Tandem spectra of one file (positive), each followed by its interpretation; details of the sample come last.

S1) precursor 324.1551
120.0806, 100 [C8H10N+]; 86.0964, 55 [C5H12N+]; 166.0862, 48 [C9H12NO2+]; 70.0653, 46 [C4H8N+]; 86.0600, 44 [C4H8NO+]; 126.0548, 41 [C6H8NO2+]; 131.0813, 37 [C5H11N2O2+]; 121.0646, 33 [C8H9O+]; 72.0809, 32 [C4H10N+]; 177.1018, 29 [C10H13N2O+]; 207.1124, 26 [C11H15N2O2+]; 74.0602, 24 [C3H8NO+]; 239.1389, 24 [C12H19N2O3+ loss of C3H3NO2]; 114.0913, 23 [C6H12NO+]
C15H22N3O5+; most likely C15H21N3O5 as [M+H]+. No structure assigned. Estimated probability 0.99. RT = 57 s.
Ranked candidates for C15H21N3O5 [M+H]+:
  Gly-Thr-Phe, CC(O)C(NC(=O)CN)C(=O)NC(Cc1ccccc1)C(=O)O, p=0.08
  Ser-Ala-Phe, CC(NC(=O)C(N)CO)C(=O)NC(Cc1ccccc1)C(=O)O, p=0.08
  Ala-Ser-Phe, CC(N)C(=O)NC(CO)C(=O)NC(Cc1ccccc1)C(=O)O, p=0.05
  Thr-Gly-Phe, CC(O)C(N)C(=O)NCC(=O)NC(Cc1ccccc1)C(=O)O, p=0.03
  none of these, p=0.76

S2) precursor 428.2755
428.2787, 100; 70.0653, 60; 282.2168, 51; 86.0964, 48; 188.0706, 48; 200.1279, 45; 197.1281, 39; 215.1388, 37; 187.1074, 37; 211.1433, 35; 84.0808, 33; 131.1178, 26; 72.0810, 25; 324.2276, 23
Formula candidates: C21H38N3O6+ (score 0.78, explains 100%). The first would be C21H37N3O6 as [M+H]+. Under C21H38N3O6+: fragment formulas: 324.2276 C17H30N3O3+, 282.2168 C15H28N3O2+, 215.1388 C10H19N2O3+, 211.1433 C11H19N2O2+, 200.1279 C10H18NO3+, 197.1281 C10H17N2O2+, 188.0706 C11H10NO2+, 187.1074 C8H15N2O3+, 131.1178 C6H15N2O+, 86.0964 C5H12N+, 84.0808 C5H10N+, 72.0810 C4H10N+, 70.0653 C4H8N+. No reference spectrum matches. RT = 59 s

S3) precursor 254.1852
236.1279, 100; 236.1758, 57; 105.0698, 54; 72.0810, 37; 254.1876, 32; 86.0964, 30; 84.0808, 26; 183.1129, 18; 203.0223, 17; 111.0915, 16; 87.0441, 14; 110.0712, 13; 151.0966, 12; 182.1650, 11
Mass differences fit H2O to 236.1758. Fragments with one fitting formula: 111.0915 C6H11N2+, 110.0712 C5H8N3+, 105.0698 C8H9+, 87.0441 C4H7O2+, 86.0964 C5H12N+, 84.0808 C5H10N+, 72.0810 C4H10N+. Commonly read as 86.0964 (leucine or isoleucine immonium), 84.0808 (lysine or pipecolate immonium), though other structures fit. Formula: undetermined. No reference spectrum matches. RT = 60 s

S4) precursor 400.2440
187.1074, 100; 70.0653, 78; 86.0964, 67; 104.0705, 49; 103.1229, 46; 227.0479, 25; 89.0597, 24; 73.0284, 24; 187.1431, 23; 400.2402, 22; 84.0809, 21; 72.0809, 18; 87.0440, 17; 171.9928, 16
Fragments with one fitting formula: 104.0705 C4H10NO2+, 103.1229 C5H15N2+, 89.0597 C4H9O2+, 87.0440 C4H7O2+, 86.0964 C5H12N+, 84.0809 C5H10N+, 73.0284 C3H5O2+, 72.0809 C4H10N+, 70.0653 C4H8N+. Commonly read as 89.0597 (polyethylene glycol unit), 86.0964 (leucine or isoleucine immonium), 84.0809 (lysine or pipecolate immonium), though other structures fit. Formula candidates: C19H34N3O6+ (score 0.31, explains 76%). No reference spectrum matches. RT = 65 s

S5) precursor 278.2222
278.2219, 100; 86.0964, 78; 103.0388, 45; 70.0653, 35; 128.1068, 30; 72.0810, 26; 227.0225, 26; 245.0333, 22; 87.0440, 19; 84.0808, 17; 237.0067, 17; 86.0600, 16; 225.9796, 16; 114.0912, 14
Fragments with one fitting formula: 128.1068 C7H14NO+, 114.0912 C6H12NO+, 86.0964 C5H12N+, 86.0600 C4H8NO+, 84.0808 C5H10N+, 72.0810 C4H10N+, 70.0653 C4H8N+. Commonly read as 86.0964 (leucine or isoleucine immonium), 84.0808 (lysine or pipecolate immonium), 70.0653 (proline immonium), though other structures fit. Formula: undetermined. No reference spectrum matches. RT = 67 s

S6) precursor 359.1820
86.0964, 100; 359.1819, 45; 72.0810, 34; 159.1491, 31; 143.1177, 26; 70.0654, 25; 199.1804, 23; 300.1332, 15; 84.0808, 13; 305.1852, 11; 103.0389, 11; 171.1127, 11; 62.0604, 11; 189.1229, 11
Fragments with one fitting formula: 171.1127 C8H15N2O2+, 159.1491 C8H19N2O+, 143.1177 C7H15N2O+, 103.0389 C4H7O3+, 86.0964 C5H12N+, 84.0808 C5H10N+, 72.0810 C4H10N+, 70.0654 C4H8N+, 62.0604 C2H8NO+. Commonly read as 86.0964 (leucine or isoleucine immonium), 70.0654 (proline immonium), though other structures fit. Formula candidates: C17H23N6O3+ (score 0.39, explains 100%). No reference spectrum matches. RT = 69 s

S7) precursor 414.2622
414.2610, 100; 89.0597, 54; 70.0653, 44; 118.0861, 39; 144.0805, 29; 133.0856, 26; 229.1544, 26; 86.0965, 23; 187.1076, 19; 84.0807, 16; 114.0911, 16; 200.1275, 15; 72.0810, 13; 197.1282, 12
Fragments with one fitting formula: 144.0805 C10H10N+, 118.0861 C5H12NO2+, 114.0911 C6H12NO+, 89.0597 C4H9O2+, 86.0965 C5H12N+, 84.0807 C5H10N+, 72.0810 C4H10N+, 70.0653 C4H8N+. Commonly read as 89.0597 (polyethylene glycol unit), 86.0965 (leucine or isoleucine immonium), 84.0807 (lysine or pipecolate immonium), though other structures fit. Formula: undetermined. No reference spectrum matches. RT = 94 s

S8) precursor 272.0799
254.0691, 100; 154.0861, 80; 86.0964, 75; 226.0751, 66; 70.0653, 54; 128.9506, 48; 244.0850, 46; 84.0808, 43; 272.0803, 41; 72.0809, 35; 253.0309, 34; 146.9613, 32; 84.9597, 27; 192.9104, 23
Mass differences fit H2O to 254.0691, CO to 244.0850, CH2O2 to 226.0751. Fragments with one fitting formula: 154.0861 C8H12NO2+, 86.0964 C5H12N+, 84.0808 C5H10N+, 72.0809 C4H10N+, 70.0653 C4H8N+. Commonly read as 86.0964 (leucine or isoleucine immonium), 84.0808 (lysine or pipecolate immonium), 70.0653 (proline immonium), though other structures fit. Formula: undetermined. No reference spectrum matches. RT = 94 s

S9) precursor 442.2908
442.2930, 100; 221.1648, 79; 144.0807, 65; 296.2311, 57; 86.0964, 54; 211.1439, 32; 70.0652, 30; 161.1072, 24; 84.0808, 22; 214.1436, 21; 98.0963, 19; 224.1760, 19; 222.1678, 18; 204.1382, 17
Fragments with one fitting formula: 161.1072 C10H13N2+, 144.0807 C10H10N+, 98.0963 C6H12N+, 86.0964 C5H12N+, 84.0808 C5H10N+, 70.0652 C4H8N+. Commonly read as 86.0964 (leucine or isoleucine immonium), 84.0808 (lysine or pipecolate immonium), 70.0652 (proline immonium), though other structures fit. Formula: undetermined. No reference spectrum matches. RT = 105 s

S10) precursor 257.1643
121.0647, 100 [C8H9O+]; 234.9514, 76; 137.1072, 28 [C8H13N2+]; 257.1649, 15 [C16H21N2O+ precursor]; 86.0964, 7 [C5H12N+]; 89.0596, 5; 93.0698, 4 [C7H9+]; 252.9619, 4
Composition C16H21N2O+; not identified further. This scan alone may not settle the call. Estimated probability 0.97. RT = 107 s

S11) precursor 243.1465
243.1466, 100 [C13H20N2NaO+ precursor]; 86.0965, 36 [C5H12N+]; 72.0810, 19 [C4H10N+]; 84.0808, 18 [C5H10N+]; 121.0648, 17 [C8H9O+]; 70.0654, 17 [C4H8N+]; 114.0913, 10 [C6H12NO+]; 129.1020, 9 [C6H13N2O+]; 84.0445, 8 [C4H6NO+]; 197.1280, 7; 84.9599, 6; 111.0917, 5 [C6H11N2+]; 98.0961, 5 [C6H12N+]; 132.1020, 4
Tentatively prilocaine, CCCNC(C)C(=O)Nc1ccccc1C (C13H20N2O, [M+Na]+). Estimated probability 0.58. RT = 109 s.
Ranked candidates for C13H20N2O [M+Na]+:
  prilocaine, CCCNC(C)C(=O)Nc1ccccc1C, p=0.58
  none of these, p=0.42

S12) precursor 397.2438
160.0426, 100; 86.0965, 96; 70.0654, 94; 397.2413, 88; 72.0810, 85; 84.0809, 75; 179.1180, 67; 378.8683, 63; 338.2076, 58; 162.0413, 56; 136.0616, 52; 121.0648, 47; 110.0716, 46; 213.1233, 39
Fragments with one fitting formula: 162.0413 C6H4N5O+, 136.0616 C5H6N5+, 121.0648 C8H9O+, 110.0716 C5H8N3+, 86.0965 C5H12N+, 84.0809 C5H10N+, 72.0810 C4H10N+, 70.0654 C4H8N+. Commonly read as 136.0616 (protonated adenine), 110.0716 (histidine immonium), 86.0965 (leucine or isoleucine immonium), though other structures fit. Formula: undetermined. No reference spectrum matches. RT = 110 s

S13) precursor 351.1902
259.1436, 100 [C15H19N2O2+ loss of C3H8O3]; 351.1913, 64 [C18H27N2O5+ precursor]; 121.0647, 46 [C8H9O+]; 289.1540, 42 [C16H21N2O3+ loss of C2H6O2]; 139.0864, 36 [C7H11N2O+]; 333.1801, 36 [C18H25N2O4+ loss of H2O]; 84.0808, 31 [C5H10N+]; 222.1487, 21 [C13H20NO2+]; 169.0970, 19 [C8H13N2O2+]; 229.0971, 17; 86.0964, 13 [C5H12N+]; 130.0862, 12 [C6H12NO2+]; 188.0705, 11 [C11H10NO2+]; 90.9766, 11
Ion formula probably C18H27N2O5+. Estimated probability 0.78. RT = 111 s

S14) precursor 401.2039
86.0964, 100 [C5H12N+]; 132.1018, 50 [C6H14NO2+]; 70.0654, 24 [C4H8N+]; 203.1391, 18 [C9H19N2O3+]; 239.1490, 16 [C10H23O6+]; 229.1543, 14 [C11H21N2O3+]; 89.0597, 14 [C4H9O2+]; 133.0858, 13; 224.1028, 10 [C10H14N3O3+]; 84.0808, 9 [C5H10N+]; 72.0810, 8 [C4H10N+]; 187.1070, 7 [C8H15N2O3+]; 215.1389, 7 [C10H19N2O3+]; 136.0758, 7 [C8H10NO+]
Ion formula probably C17H29N4O7+. Estimated probability 0.67. RT = 111 s

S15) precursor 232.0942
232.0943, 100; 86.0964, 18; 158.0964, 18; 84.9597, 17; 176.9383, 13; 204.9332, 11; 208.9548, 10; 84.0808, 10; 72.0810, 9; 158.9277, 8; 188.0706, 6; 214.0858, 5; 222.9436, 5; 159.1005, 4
Composition C11H15NNaO3+; not identified further. Another ion of the same compound would help confirm this. RT = 111 s

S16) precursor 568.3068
323.1959, 100; 164.1070, 27 [C10H14NO+]; 86.0965, 25 [C5H12N+]; 210.1123, 15 [C11H16NO3+]; 245.1855, 14 [C12H25N2O3+]; 371.2199, 12 [C21H29N3O3+•]; 277.1906, 11 [C16H25N2O2+]; 353.2070, 9; 324.1981, 7; 246.0965, 7 [C10H16NO6+]; 84.0445, 7 [C4H6NO+]; 126.0551, 5 [C6H8NO2+]; 81.0336, 5 [C5H5O+]; 230.1386, 5 [C11H20NO4+]
Ion formula probably C24H46N3O12+. Another ion of the same compound would help confirm this. Estimated probability 0.55. RT = 113 s

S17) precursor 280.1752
86.0964, 100 [C5H12N+]; 84.0808, 46 [C5H10N+]; 72.0810, 44 [C4H10N+]; 234.9511, 38; 157.1335, 32; 129.1021, 30; 257.9672, 28; 130.0861, 22 [C6H12NO2+]; 147.1126, 20; 70.0653, 16 [C4H8N+]; 168.1018, 16 [C9H14NO2+]; 209.1284, 15; 263.1751, 15; 148.1119, 14 [C10H14N+]
Ion formula probably C12H26NO6+. Estimated probability 0.57. RT = 117 s

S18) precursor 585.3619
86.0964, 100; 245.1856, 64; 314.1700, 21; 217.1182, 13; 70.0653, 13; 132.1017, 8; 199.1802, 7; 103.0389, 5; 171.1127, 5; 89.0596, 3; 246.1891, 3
Fragments with one fitting formula: 132.1017 C6H14NO2+, 86.0964 C5H12N+, 70.0653 C4H8N+. Commonly read as 86.0964 (leucine or isoleucine immonium), though other structures fit. Formula: undetermined. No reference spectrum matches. RT = 118 s

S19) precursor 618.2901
319.1537, 100 [C18H23O5+]; 301.1425, 54 [C18H21O4+]; 343.1546, 32 [C20H23O5+]; 355.1541, 28 [C21H23O5+]; 445.1855, 28 [C24H29O8+]; 373.1645, 22 [C21H25O6+]; 361.1653, 14 [C20H25O6+]; 86.0963, 11 [C5H12N+]; 331.1530, 9 [C19H23O5+]; 216.0902, 9; 70.0653, 8 [C4H8N+]; 241.0857, 7 [C15H13O3+]; 198.0805, 7; 385.1638, 6 [C22H25O6+]
Ion formula probably C32H44NO11+. Estimated probability 0.70. RT = 124 s

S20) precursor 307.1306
104.0528, 100 [C4H10NS+]; 178.0896, 89 [C7H16NO2S+]; 107.0855, 61 [C8H11+]; 161.0631, 51 [C7H13O2S+]; 86.0965, 50 [C5H12N+]; 149.0961, 43 [C10H13O+]; 144.0807, 34 [C10H10N+]; 84.0445, 32 [C4H6NO+]; 56.0499, 28 [C3H6N+]; 70.0654, 24 [C4H8N+]; 72.0810, 23 [C4H10N+]; 167.1066, 18 [C10H15O2+]; 202.1072, 18 [C9H16NO4+]; 84.0808, 16 [C5H10N+]
Ion formula probably C12H23N2O5S+. Estimated probability 0.60. RT = 132 s

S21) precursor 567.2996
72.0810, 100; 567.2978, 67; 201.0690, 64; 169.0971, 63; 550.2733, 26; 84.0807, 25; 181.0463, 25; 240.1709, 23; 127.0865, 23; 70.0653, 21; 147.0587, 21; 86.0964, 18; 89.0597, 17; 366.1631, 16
Mass differences fit NH3 to 550.2733. Fragments with one fitting formula: 169.0971 C8H13N2O2+, 127.0865 C6H11N2O+, 89.0597 C4H9O2+, 86.0964 C5H12N+, 84.0807 C5H10N+, 72.0810 C4H10N+, 70.0653 C4H8N+. Commonly read as 89.0597 (polyethylene glycol unit), 86.0964 (leucine or isoleucine immonium), 84.0807 (lysine or pipecolate immonium), though other structures fit. Formula: undetermined. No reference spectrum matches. RT = 135 s

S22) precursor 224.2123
224.2121, 100 [C13H26N3+ precursor]; 121.0648, 61; 86.0965, 56 [C5H12N+]; 84.0809, 50 [C5H10N+]; 141.1386, 31 [C8H17N2+ loss of C5H9N]; 85.0761, 30 [C4H9N2+]; 72.0810, 29 [C4H10N+]; 138.1275, 28 [C9H16N+ loss of C4H10N2]; 153.1387, 26 [C9H17N2+ loss of C4H9N]; 122.0964, 25 [C8H12N+]; 70.0654, 25 [C4H8N+]; 98.0964, 18 [C6H12N+]; 139.1228, 17 [C8H15N2+ loss of C5H11N]; 151.1230, 16 [C9H15N2+ loss of C4H11N]
Ion formula probably C13H26N3+. This scan alone may not settle the call. Estimated probability 0.65. RT = 142 s

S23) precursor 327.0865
208.0287, 100 [C7H6N5OS+]; 182.0494, 75 [C6H8N5S+]; 89.0597, 17 [C4H9O2+]; 327.0860, 10 [C11H15N6O4S+ precursor]; 133.0858, 8; 209.0317, 4; 70.0654, 3
Tentatively CSc1nc(NC(=O)NC(C(=O)O)C(C)O)c2[nH]cnc2n1 (C11H14N6O4S, [M+H]+). Estimated probability 0.55. RT = 145 s.
Ranked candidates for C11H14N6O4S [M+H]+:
  CSc1nc(NC(=O)NC(C(=O)O)C(C)O)c2[nH]cnc2n1, p=0.55
  none of these, p=0.45

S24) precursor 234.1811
84.0808, 100 [C5H10N+]; 86.0965, 66 [C5H12N+]; 183.0777, 63; 72.0810, 61 [C4H10N+]; 212.0805, 55; 199.1440, 54 [C10H19N2O2+ loss of H2O + NH3]; 161.0647, 51; 164.1070, 37; 182.1174, 37; 139.0515, 27; 103.1229, 26 [C5H15N2+]; 70.0654, 24 [C4H8N+]; 190.0673, 21; 234.1775, 18
Ion formula probably C10H24N3O3+. Estimated probability 0.78. RT = 152 s

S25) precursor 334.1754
175.0866, 100 [C10H11N2O+]; 221.0922, 85 [C11H13N2O3+]; 86.0965, 83 [C5H12N+]; 190.1225, 55 [C12H16NO+]; 157.0760, 42 [C10H9N2+]; 316.1652, 37 [C17H22N3O3+ loss of H2O]; 158.0602, 31 [C10H8NO+]; 70.0654, 25 [C4H8N+]; 130.0650, 25 [C9H8N+]; 203.0814, 24 [C11H11N2O2+]; 72.0810, 22 [C4H10N+]; 159.0918, 21 [C10H11N2+]; 84.0809, 19 [C5H10N+]; 334.1784, 16 [C17H24N3O4+ precursor]
C17H24N3O4+; most likely C17H23N3O4 as [M+H]+. No structure assigned. This scan alone may not settle the call. Estimated probability 0.89. RT = 153 s.
Ranked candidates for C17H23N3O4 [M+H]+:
  CC(C)CC(NC(=O)C(N)CC1C(=O)Nc2ccccc21)C(=O)O, p=0.19
  none of these, p=0.81

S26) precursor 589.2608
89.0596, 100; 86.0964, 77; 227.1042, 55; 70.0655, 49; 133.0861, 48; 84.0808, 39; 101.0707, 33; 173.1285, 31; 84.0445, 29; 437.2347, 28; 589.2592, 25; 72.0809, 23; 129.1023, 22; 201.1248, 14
Fragments with one fitting formula: 173.1285 C8H17N2O2+, 129.1023 C6H13N2O+, 101.0707 C4H9N2O+, 89.0596 C4H9O2+, 86.0964 C5H12N+, 84.0808 C5H10N+, 84.0445 C4H6NO+, 72.0809 C4H10N+, 70.0655 C4H8N+. Commonly read as 89.0596 (polyethylene glycol unit), 86.0964 (leucine or isoleucine immonium), 84.0808 (lysine or pipecolate immonium), though other structures fit. Formula candidates: C27H37N6O9+ (score 0.39, explains 96%). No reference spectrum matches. RT = 155 s

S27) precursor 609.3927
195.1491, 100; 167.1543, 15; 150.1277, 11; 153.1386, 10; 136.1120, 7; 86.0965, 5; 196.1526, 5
Fragments with one fitting formula: 167.1543 C10H19N2+, 153.1386 C9H17N2+, 150.1277 C10H16N+, 136.1120 C9H14N+, 86.0965 C5H12N+. Formula candidates: C33H57N2O6S+ (score 0.11, explains 93%). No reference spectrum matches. RT = 156 s

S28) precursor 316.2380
316.2381, 100 [C19H30N3O+ precursor]; 231.1492, 33 [C14H19N2O+ loss of C5H11N]; 86.0965, 29 [C5H12N+]; 121.0647, 17 [C8H9O+]; 111.0916, 16 [C6H11N2+]; 196.1806, 6 [C11H22N3+]; 157.1335, 6 [C8H17N2O+]; 84.0808, 3 [C5H10N+]; 72.0810, 2 [C4H10N+]; 232.1525, 2; 70.0654, 2 [C4H8N+]; 248.0494, 2; 129.1021, 1; 69.0702, 1
Ion formula probably C19H30N3O+. Estimated probability 0.87. RT = 156 s

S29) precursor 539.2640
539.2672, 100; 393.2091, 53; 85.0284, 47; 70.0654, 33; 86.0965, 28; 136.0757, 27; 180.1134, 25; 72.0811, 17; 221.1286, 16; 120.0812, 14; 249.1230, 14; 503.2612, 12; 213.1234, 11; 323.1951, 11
Fragments with one fitting formula: 136.0757 C8H10NO+, 120.0812 C8H10N+, 86.0965 C5H12N+, 85.0284 C4H5O2+, 72.0811 C4H10N+, 70.0654 C4H8N+. Commonly read as 136.0757 (tyrosine immonium), 120.0812 (phenylalanine immonium), 86.0965 (leucine or isoleucine immonium), though other structures fit. Formula: undetermined. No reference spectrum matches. RT = 157 s

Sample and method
Organism or sample type: Homo sapiens
Acquired on: Q Exactive
Study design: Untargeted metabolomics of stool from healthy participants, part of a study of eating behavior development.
Sample: method: C18 RP-UHPLC, Q Exactive, positive mode; extract: ethanol-water (9:1); material: stool; clinical group: healthy
Title: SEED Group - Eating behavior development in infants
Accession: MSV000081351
